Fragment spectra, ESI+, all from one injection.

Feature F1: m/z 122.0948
122.0969:100[precursor] 107.0717:30 93.0608:8 103.9567:7 106.0650:7[C7H8N+ (CH4 lost)] 120.0808:7 105.0677:6 100.8632:6
-> C8H12N+; most likely C8H11N as [M+H]+. No structure assigned. RT = 475 s.
Candidates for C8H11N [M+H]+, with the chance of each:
  2,4-Dimethylaniline, Cc1ccc(N)c(C)c1 0.15
  3,5-Xylidine, Cc1cc(C)cc(N)c1 0.03
  other 0.82

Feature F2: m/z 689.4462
354.2311:100 353.2284:87 355.2344:73 375.2115:73 151.0350:27[C3H7N2O5+] 325.1744:25 173.0227:25 356.2369:22 364.2793:20[C17H38N3O5+] 376.2128:19
-> Tentative composition C37H61N4O8+. This ion alone may not settle the call. RT = 357 s

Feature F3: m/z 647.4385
317.2092:100[C20H29O3+] 353.2311:46[C20H33O5+] 151.0357:31 318.2124:26 354.2339:18 355.2299:8 335.2160:8 303.1922:5[C19H27O3+] 335.2695:4[C25H35+] 134.0493:4
-> C34H63O11+; most likely C34H62O11 as [M+H]+. No structure assigned. A better scan would help confirm this. RT = 353 s.
Candidates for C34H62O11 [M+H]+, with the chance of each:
  Oxtoxynol-10, CC(C)(C)CC(C)(C)c1ccc(OCCOCCOCCOCCOCCOCCOCCOCCOCCOCCO)cc1 0.26
  CCCCCC(C)(C)c1ccc(OCCOCCOCCOCCOCCOCCOCCOCCOCCOCCO)cc1 0.04
  other 0.70

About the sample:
Species: Cyanobacteria
MS platform: maXis
Preparation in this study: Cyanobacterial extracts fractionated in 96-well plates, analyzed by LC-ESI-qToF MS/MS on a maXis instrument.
Method: LC-ESI-qToF MS/MS, maXis
Project: Cyanobacteria
Repository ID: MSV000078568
